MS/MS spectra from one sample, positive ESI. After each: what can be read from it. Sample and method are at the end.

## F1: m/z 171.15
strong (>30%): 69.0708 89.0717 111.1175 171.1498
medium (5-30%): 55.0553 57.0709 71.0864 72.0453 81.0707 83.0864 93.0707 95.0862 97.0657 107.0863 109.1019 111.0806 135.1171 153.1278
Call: Small ions: 111.1175 C8H15+, 109.1019 C8H13+, 97.0657 C6H9O+, 95.0862 C7H11+, 89.0717 C3H9N2O+, 83.0864 C6H11+, 81.0707 C6H9+, 72.0453 C3H6NO+, 71.0864 C5H11+, 69.0708 C5H9+, 57.0709 C4H9+, 55.0553 C4H7+. Elutes at 6.3 min.

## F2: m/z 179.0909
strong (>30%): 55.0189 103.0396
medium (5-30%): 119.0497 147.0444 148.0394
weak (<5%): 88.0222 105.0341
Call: Small ions: 103.0396 C4H7O3+. Elutes at 6.4 min.

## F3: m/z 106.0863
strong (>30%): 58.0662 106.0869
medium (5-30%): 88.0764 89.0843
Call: Small ions: 88.0764 C4H10NO+, 58.0662 C3H8N+. Elutes at 6.4 min.

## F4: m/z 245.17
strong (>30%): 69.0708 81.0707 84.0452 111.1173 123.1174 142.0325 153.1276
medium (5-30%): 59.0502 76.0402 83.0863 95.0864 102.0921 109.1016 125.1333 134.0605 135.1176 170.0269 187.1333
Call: Small ions: 125.1333 C9H17+, 123.1174 C9H15+, 111.1173 C8H15+, 109.1016 C8H13+, 102.0921 C5H12NO+, 95.0864 C7H11+, 84.0452 C4H6NO+, 83.0863 C6H11+, 81.0707 C6H9+, 69.0708 C5H9+, 59.0502 C3H7O+. Commonly read as 84.0452 (glutamate or glutamine fragment), though other structures fit. Elutes at 6.3 min.

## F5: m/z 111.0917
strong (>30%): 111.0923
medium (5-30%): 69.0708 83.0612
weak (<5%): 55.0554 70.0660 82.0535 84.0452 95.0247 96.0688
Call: Small ions: 83.0612 C4H7N2+, 70.0660 C4H8N+, 69.0708 C5H9+, 55.0554 C4H7+. Elutes at 6.3 min.

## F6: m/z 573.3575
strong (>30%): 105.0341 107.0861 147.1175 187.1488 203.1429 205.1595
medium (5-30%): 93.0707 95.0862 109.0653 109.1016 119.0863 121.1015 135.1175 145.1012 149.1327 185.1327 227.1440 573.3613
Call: Small ions: 149.1327 C11H17+, 147.1175 C11H15+, 145.1012 C11H13+, 135.1175 C10H15+, 121.1015 C9H13+, 119.0863 C9H11+, 109.1016 C8H13+, 107.0861 C8H11+, 95.0862 C7H11+, 93.0707 C7H9+. Elutes at 6.4 min.

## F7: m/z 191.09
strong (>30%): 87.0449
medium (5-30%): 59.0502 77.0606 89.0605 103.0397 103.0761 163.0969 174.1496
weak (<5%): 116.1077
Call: Small ions: 77.0606 C3H9O2+. Elutes at 6.4 min.

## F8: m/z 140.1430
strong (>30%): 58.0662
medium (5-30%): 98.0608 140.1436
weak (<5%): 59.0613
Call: Small ions: 58.0662 C3H8N+. Elutes at 6.4 min.

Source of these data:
Organism or sample type: Sphingomonas_sp
MS platform: Q Exactive
Preparation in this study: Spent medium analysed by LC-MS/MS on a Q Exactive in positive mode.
Sample metadata: treatment: bacterial isolate incubation in plant exudates; method: Q Exactive, positive mode, LC-MS/MS; strain: URHD0057; material: spent medium
Dataset: Avena isolates exudates uptake
